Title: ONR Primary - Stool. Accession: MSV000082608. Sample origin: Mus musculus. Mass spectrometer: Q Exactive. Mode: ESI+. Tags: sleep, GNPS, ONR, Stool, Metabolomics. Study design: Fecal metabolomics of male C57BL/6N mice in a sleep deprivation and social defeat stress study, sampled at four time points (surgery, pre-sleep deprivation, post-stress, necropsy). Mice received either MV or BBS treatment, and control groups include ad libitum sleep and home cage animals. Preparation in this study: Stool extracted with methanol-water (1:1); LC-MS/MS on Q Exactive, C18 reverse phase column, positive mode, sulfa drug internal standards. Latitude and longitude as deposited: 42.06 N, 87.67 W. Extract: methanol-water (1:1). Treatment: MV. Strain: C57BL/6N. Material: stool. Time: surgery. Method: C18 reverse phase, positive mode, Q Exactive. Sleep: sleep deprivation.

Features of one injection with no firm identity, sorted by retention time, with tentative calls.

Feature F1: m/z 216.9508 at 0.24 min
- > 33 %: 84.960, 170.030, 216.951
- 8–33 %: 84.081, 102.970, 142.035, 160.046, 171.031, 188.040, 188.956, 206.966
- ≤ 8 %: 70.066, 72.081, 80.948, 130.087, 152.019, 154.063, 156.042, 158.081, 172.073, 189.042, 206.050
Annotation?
Reads as inorganic or metal-containing ion. A better scan would help confirm this.

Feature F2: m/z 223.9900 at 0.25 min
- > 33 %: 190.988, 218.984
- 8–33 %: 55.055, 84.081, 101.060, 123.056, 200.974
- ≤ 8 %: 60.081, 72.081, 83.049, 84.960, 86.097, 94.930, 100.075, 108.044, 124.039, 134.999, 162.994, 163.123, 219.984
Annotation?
Reads as inorganic or metal-containing ion. A better scan would help confirm this.

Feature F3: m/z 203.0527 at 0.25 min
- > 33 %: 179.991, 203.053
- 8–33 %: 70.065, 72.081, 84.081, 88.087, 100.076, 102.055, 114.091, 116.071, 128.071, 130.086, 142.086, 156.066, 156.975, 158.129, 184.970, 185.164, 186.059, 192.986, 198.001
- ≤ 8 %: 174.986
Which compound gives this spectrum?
No formula scored well. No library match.
